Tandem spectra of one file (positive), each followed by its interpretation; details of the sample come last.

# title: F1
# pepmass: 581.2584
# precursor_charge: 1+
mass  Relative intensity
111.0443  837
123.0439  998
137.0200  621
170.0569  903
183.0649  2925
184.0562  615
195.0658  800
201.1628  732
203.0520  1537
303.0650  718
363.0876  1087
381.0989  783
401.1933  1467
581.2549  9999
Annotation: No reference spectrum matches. No formula scored well. By mass alone: 123.0439 C7H7O2+, 111.0443 C6H7O2+. Observed at 235 s.

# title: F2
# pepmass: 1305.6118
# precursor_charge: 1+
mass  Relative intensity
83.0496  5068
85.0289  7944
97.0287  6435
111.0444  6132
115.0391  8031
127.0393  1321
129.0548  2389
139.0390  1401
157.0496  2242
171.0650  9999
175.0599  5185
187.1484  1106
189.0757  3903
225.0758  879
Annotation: Tentatively CC(=O)OCC1(O)COC(OC2C(O)C(OC3C(OC(=O)C45CCC(C)(C)CC4C4=CCC6C7(C)CC(O)C(OC8OC(CO)C(O)C(O)C8O)C(C)(C(=O)O)C7CCC6(C)C4(C)CC5)OC(C)C(OC(C)=O)C3O)OC(C)C2OC2OCC(O)C(O)C2O)C1O or a related isomer (C62H96O29, [M+H]+). (p = 0.51). Observed at 238 s.
Assigned peaks: 225.0758 C11H13O5+; 189.0757 C8H13O5+; 187.1484 C14H19+; 175.0599 C7H11O5+; 171.0650 C8H11O4+; 157.0496 C7H9O4+; 139.0390 C7H7O3+; 129.0548 C6H9O3+; 127.0393 C6H7O3+; 115.0391 C5H7O3+; 111.0444 C6H7O2+; 97.0287 C5H5O2+; 85.0289 C4H5O2+; 83.0496 C5H7O+

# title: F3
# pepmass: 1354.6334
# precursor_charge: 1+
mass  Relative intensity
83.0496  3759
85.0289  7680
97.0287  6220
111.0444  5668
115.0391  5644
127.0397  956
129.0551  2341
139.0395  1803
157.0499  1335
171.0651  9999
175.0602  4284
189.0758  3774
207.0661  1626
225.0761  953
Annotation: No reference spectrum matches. No formula scored well. By mass alone: 171.0651 C8H11O4+, 157.0499 C7H9O4+, 139.0395 C7H7O3+, 129.0551 C6H9O3+, 115.0391 C5H7O3+, 111.0444 C6H7O2+, 97.0287 C5H5O2+, 85.0289 C4H5O2+, 83.0496 C5H7O+. Observed at 241 s.

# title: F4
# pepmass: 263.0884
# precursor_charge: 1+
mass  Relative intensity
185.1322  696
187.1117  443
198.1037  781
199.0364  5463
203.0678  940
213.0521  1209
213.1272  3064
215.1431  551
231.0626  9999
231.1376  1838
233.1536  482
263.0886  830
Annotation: C12H16NaO5+; most likely C12H16O5 as [M+Na]+. No structure assigned. This scan alone may not settle the call. (p = 0.90). Observed at 243 s.
Assigned peaks: 263.0886 C12H16NaO5+ precursor; 231.0626 C11H12NaO4+ (loss of CH4O); 203.0678 C10H12NaO3+ (loss of C2H4O2)

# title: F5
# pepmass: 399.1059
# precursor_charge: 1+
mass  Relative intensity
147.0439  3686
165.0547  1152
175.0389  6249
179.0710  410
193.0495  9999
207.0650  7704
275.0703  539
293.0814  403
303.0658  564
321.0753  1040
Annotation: Ion formula probably C21H19O8+. (p = 0.54). Observed at 245 s.
Assigned peaks: 321.0753 C19H13O5+ (loss of C2H6O3); 303.0658 C19H11O4+ (loss of C2H8O4); 293.0814 C18H13O4+; 275.0703 C18H11O3+; 207.0650 C11H11O4+; 193.0495 C10H9O4+; 179.0710 C10H11O3+; 175.0389 C10H7O3+; 165.0547 C9H9O3+; 147.0439 C9H7O2+

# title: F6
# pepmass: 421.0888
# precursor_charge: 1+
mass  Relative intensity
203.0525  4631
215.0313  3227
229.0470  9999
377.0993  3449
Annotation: C21H18NaO8+; most likely C21H18O8 as [M+Na]+. No structure assigned. Another ion of the same compound would help confirm this. (p = 0.80). Observed at 245 s.
Assigned peaks: 377.0993 C20H18NaO6+ (loss of CO2); 229.0470 C11H10NaO4+; 215.0313 C10H8NaO4+

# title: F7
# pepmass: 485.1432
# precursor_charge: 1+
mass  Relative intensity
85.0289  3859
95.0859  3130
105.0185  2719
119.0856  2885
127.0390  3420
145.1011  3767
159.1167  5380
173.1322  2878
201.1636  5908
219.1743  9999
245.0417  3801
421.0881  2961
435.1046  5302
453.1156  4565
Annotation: C23H26NaO10+; most likely C23H26O10 as [M+Na]+. No structure assigned. This scan alone may not settle the call. (p = 0.82). Observed at 247 s.
Assigned peaks: 453.1156 C22H22NaO9+ (loss of CH4O); 245.0417 C11H10NaO5+; 219.1743 C15H23O+; 201.1636 C15H21+; 173.1322 C13H17+; 159.1167 C12H15+; 145.1011 C11H13+; 127.0390 C6H7O3+; 119.0856 C9H11+; 105.0185 C3H5O4+; 95.0859 C7H11+; 85.0289 C4H5O2+

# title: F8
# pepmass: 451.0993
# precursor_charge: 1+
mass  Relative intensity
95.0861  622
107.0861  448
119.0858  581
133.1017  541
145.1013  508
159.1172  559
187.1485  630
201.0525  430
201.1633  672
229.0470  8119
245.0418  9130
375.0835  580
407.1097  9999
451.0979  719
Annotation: C22H20NaO9+; most likely C22H20O9 as [M+Na]+. No structure assigned. (p = 0.89). Observed at 249 s.
Assigned peaks: 451.0979 C22H20NaO9+ precursor; 407.1097 C21H20NaO7+ (loss of CO2); 375.0835 C20H16NaO6+ (loss of C2H4O3); 245.0418 C11H10NaO5+; 229.0470 C11H10NaO4+; 201.0525 C10H10NaO3+; 159.1172 C12H15+; 145.1013 C11H13+; 133.1017 C10H13+; 119.0858 C9H11+; 107.0861 C8H11+; 95.0861 C7H11+

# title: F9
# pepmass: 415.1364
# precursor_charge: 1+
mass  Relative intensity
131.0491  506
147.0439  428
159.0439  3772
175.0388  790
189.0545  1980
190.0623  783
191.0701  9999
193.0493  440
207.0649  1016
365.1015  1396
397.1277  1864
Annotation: C20H24NaO8+; most likely C20H24O8 as [M+Na]+. No structure assigned. Another ion of the same compound would help confirm this. (p = 0.80). Observed at 252 s.
Assigned peaks: 207.0649 C11H11O4+; 193.0493 C10H9O4+; 191.0701 C11H11O3+; 189.0545 C11H9O3+; 175.0388 C10H7O3+; 159.0439 C10H7O2+; 147.0439 C9H7O2+; 131.0491 C9H7O+

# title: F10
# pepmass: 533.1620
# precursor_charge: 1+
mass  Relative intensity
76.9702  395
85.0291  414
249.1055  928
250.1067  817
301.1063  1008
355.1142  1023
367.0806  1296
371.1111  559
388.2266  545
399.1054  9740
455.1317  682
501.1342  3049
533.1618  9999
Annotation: Ion formula probably C24H30NaO12+. (p = 0.79). Observed at 255 s.
Assigned peaks: 533.1618 C24H30NaO12+ precursor; 455.1317 C22H24NaO9+ (loss of C2H6O3); 399.1054 C19H20NaO8+; 371.1111 C18H20NaO7+; 301.1063 C17H17O5+; 85.0291 C4H5O2+

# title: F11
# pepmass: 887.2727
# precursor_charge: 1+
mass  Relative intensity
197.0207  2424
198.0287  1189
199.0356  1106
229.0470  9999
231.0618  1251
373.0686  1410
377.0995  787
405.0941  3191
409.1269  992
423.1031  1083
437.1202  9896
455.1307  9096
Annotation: Ion formula probably C44H48NaO18+. (p = 0.70). Observed at 256 s.
Assigned peaks: 455.1307 C22H24NaO9+; 437.1202 C22H22NaO8+; 409.1269 C21H22NaO7+; 405.0941 C21H18NaO7+; 377.0995 C20H18NaO6+; 373.0686 C20H14NaO6+; 229.0470 C11H10NaO4+; 198.0287 C10H7NaO3+•; 197.0207 C10H6NaO3+

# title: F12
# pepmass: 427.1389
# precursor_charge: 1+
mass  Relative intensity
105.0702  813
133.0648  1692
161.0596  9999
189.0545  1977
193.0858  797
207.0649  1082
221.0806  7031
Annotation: C23H23O8+; most likely C23H22O8 as [M+H]+. No structure assigned. This scan alone may not settle the call. (p = 0.71). Observed at 259 s.
Assigned peaks: 221.0806 C12H13O4+; 207.0649 C11H11O4+; 193.0858 C11H13O3+; 189.0545 C11H9O3+; 161.0596 C10H9O2+; 133.0648 C9H9O+; 105.0702 C8H9+

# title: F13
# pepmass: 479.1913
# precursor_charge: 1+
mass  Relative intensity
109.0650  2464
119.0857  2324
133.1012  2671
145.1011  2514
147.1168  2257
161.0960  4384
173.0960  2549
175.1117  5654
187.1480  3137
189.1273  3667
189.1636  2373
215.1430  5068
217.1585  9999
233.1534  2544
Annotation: Ion formula probably C24H31O10+. Another ion of the same compound would help confirm this. (p = 0.64). Observed at 261 s.
Assigned peaks: 233.1534 C15H21O2+; 217.1585 C15H21O+; 215.1430 C15H19O+; 189.1636 C14H21+; 189.1273 C13H17O+; 187.1480 C14H19+; 175.1117 C12H15O+; 173.0960 C12H13O+; 161.0960 C11H13O+; 147.1168 C11H15+; 145.1011 C11H13+; 133.1012 C10H13+; 119.0857 C9H11+; 109.0650 C7H9O+

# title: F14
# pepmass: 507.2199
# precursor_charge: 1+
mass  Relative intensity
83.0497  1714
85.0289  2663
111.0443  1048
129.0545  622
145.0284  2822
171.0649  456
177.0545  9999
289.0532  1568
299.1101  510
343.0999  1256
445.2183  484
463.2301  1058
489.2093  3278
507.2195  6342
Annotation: C24H36NaO10+; most likely C24H36O10 as [M+Na]+. No structure assigned. Class: Prenol lipids. This scan alone may not settle the call. (p = 0.90). Observed at 261 s.
Assigned peaks: 507.2195 C24H36NaO10+ precursor; 489.2093 C24H34NaO9+ (loss of H2O); 463.2301 C23H36NaO8+ (loss of CO2); 343.0999 C13H20NaO9+; 299.1101 C12H20NaO7+; 289.0532 C9H14NaO9+; 177.0545 C10H9O3+; 171.0649 C8H11O4+; 145.0284 C9H5O2+; 129.0545 C6H9O3+; 111.0443 C6H7O2+; 85.0289 C4H5O2+; 83.0497 C5H7O+

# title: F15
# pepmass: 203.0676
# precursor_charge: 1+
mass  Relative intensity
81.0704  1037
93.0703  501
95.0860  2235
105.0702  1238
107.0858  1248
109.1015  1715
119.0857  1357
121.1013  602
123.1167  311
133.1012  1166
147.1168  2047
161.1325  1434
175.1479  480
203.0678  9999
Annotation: Composition C10H12NaO3+; not identified further. Observed at 262 s.

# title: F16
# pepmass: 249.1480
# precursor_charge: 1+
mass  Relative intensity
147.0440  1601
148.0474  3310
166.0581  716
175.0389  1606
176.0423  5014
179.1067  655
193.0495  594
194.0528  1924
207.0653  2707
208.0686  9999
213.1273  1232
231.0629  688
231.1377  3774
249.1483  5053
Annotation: C15H21O3+; most likely C15H20O3 as [M+H]+. No structure assigned. Some main peaks are unassigned, so the spectrum may be mixed. Observed at 262 s.

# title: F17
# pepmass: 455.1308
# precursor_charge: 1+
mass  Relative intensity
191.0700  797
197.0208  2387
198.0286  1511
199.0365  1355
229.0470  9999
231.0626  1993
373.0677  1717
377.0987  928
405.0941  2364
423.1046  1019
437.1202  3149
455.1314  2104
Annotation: Ion formula probably C22H24NaO9+. (p = 0.66). Observed at 266 s.
Assigned peaks: 455.1314 C22H24NaO9+ precursor; 437.1202 C22H22NaO8+ (loss of H2O); 423.1046 C21H20NaO8+ (loss of CH4O); 231.0626 C11H12NaO4+; 229.0470 C11H10NaO4+; 199.0365 C10H8NaO3+; 198.0286 C10H7NaO3+•; 197.0208 C10H6NaO3+; 191.0700 C11H11O3+

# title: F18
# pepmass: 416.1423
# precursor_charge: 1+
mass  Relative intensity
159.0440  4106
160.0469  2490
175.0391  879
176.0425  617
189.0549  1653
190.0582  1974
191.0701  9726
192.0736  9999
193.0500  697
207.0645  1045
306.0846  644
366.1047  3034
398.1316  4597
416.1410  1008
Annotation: Ion formula probably C22H23O8+. The selected precursor is its M+1 isotope peak. Observed at 267 s.

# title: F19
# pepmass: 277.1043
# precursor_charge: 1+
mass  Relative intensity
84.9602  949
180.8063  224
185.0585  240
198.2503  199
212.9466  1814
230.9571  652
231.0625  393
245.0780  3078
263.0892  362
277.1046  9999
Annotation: C13H18NaO5+; most likely C13H18O5 as [M+Na]+. No structure assigned. (p = 0.71). Observed at 268 s.
Assigned peaks: 277.1046 C13H18NaO5+ precursor; 263.0892 C12H16NaO5+ (loss of CH2); 245.0780 C12H14NaO4+ (loss of CH4O); 231.0625 C11H12NaO4+ (loss of C2H6O)

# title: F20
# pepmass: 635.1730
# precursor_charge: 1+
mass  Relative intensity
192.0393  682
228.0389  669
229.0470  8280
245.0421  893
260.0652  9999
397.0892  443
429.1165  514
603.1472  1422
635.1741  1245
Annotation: Ion formula probably C31H32NaO13+. (p = 0.66). Observed at 268 s.
Assigned peaks: 635.1741 C31H32NaO13+ precursor; 603.1472 C30H28NaO12+ (loss of CH4O); 429.1165 C20H22NaO9+; 397.0892 C19H18NaO8+; 260.0652 C12H13NaO5+•; 245.0421 C11H10NaO5+; 229.0470 C11H10NaO4+

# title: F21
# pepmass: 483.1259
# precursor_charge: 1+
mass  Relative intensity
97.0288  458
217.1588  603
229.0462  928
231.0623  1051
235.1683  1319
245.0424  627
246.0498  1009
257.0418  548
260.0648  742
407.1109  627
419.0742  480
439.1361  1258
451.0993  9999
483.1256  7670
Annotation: Ion formula probably C23H24NaO10+. (p = 0.66). Observed at 268 s.
Assigned peaks: 483.1256 C23H24NaO10+ precursor; 451.0993 C22H20NaO9+ (loss of CH4O); 439.1361 C22H24NaO8+ (loss of CO2); 407.1109 C21H20NaO7+ (loss of C2H4O3); 257.0418 C12H10NaO5+; 246.0498 C11H11NaO5+•; 245.0424 C11H10NaO5+; 231.0623 C11H12NaO4+; 217.1588 C15H21O+; 97.0288 C5H5O2+

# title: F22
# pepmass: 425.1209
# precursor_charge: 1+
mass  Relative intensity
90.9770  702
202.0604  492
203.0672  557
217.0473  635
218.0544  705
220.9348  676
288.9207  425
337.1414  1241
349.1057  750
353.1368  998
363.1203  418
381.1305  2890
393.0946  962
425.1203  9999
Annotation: Ion formula probably C21H22NaO8+. (p = 0.59). Observed at 268 s.
Assigned peaks: 425.1203 C21H22NaO8+ precursor; 393.0946 C20H18NaO7+ (loss of CH4O); 381.1305 C20H22NaO6+ (loss of CO2); 363.1203 C20H20NaO5+ (loss of CH2O3); 353.1368 C19H22NaO5+ (loss of C2O3); 349.1057 C19H18NaO5+ (loss of C2H4O3); 337.1414 C19H22NaO4+ (loss of C2O4); 218.0544 C10H11NaO4+•; 217.0473 C10H10NaO4+; 203.0672 C10H12NaO3+; 202.0604 C10H11NaO3+•

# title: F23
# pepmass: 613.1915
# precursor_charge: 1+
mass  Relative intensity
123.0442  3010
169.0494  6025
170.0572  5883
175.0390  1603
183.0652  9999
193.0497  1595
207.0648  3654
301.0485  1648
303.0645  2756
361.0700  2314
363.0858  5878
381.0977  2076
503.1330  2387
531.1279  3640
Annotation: C31H33O13+; most likely C31H32O13 as [M+H]+. No structure assigned. (p = 0.86). Observed at 268 s.
Assigned peaks: 531.1279 C29H23O10+ (loss of C2H10O3); 503.1330 C28H23O9+; 381.0977 C21H17O7+; 363.0858 C21H15O6+; 361.0700 C21H13O6+; 303.0645 C19H11O4+; 207.0648 C11H11O4+; 193.0497 C10H9O4+; 183.0652 C9H11O4+; 175.0390 C10H7O3+; 170.0572 C8H10O4+•; 169.0494 C8H9O4+; 123.0442 C7H7O2+

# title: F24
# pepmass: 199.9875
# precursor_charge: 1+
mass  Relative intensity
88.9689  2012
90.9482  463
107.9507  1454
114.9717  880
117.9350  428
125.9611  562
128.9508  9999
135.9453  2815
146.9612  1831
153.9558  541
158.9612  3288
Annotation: Reads as inorganic or metal-containing ion. (p = 0.80). Observed at 270 s.

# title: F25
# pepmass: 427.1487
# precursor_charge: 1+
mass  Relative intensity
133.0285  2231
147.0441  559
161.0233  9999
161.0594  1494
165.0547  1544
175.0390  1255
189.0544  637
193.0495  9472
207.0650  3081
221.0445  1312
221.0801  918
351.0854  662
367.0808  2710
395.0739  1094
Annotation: Likely calcium adduct ion: CaC15H31O11+. (p = 0.65). Observed at 272 s.

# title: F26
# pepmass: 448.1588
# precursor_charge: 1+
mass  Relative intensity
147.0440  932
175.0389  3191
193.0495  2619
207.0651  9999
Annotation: C22H26NO9+; most likely C22H22O9 as [M+NH4]+. No structure assigned. (p = 0.73). Observed at 272 s.
Assigned peaks: 207.0651 C11H11O4+; 193.0495 C10H9O4+; 175.0389 C10H7O3+; 147.0440 C9H7O2+
Structure candidates for C22H22O9 [M+NH4]+, most likely first: 21% COc1cc(C=CC(=O)Oc2c(OC)cc(C=CC(=O)O)cc2OC)cc(OC)c1O; 79% none of these

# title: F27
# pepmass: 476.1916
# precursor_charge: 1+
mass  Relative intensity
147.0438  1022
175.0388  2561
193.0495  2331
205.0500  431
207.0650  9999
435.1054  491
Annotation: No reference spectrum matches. Tentative formulas, best first: C24H30NO9+ (81% of fragment height). Under C24H30NO9+: fragments: 207.0650 C11H11O4+, 205.0500 C11H9O4+, 193.0495 C10H9O4+, 175.0388 C10H7O3+, 147.0438 C9H7O2+. Observed at 273 s.

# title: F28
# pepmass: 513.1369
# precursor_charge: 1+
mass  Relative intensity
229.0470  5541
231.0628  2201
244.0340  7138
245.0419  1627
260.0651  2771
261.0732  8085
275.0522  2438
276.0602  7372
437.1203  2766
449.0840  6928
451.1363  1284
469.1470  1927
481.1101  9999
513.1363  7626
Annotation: C24H26NaO11+; most likely C24H26O11 as [M+Na]+. No structure assigned. (p = 0.88). Observed at 273 s.
Assigned peaks: 513.1363 C24H26NaO11+ precursor; 481.1101 C23H22NaO10+ (loss of CH4O); 469.1470 C23H26NaO9+ (loss of CO2); 451.1363 C23H24NaO8+ (loss of CH2O3); 437.1203 C22H22NaO8+ (loss of C2H4O3); 276.0602 C12H13NaO6+•; 275.0522 C12H12NaO6+; 261.0732 C12H14NaO5+; 260.0651 C12H13NaO5+•; 245.0419 C11H10NaO5+; 244.0340 C11H9NaO5+•; 231.0628 C11H12NaO4+; 229.0470 C11H10NaO4+

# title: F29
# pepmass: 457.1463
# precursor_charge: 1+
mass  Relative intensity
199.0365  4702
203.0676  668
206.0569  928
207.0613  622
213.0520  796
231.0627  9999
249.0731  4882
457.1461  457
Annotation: C22H26NaO9+; most likely C22H26O9 as [M+Na]+. No structure assigned. (p = 0.82). Observed at 276 s.
Assigned peaks: 457.1461 C22H26NaO9+ precursor; 249.0731 C11H14NaO5+; 231.0627 C11H12NaO4+; 213.0520 C11H10NaO3+; 203.0676 C10H12NaO3+; 199.0365 C10H8NaO3+

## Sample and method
Source: Stachytarpheta cayennensis
Acquired on: Q Exactive
Material: plant
Latitude and longitude as deposited: 21.62 N, 158.01 W
Method: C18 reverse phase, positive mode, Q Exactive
Extract: methanol-water (4:1)
Study: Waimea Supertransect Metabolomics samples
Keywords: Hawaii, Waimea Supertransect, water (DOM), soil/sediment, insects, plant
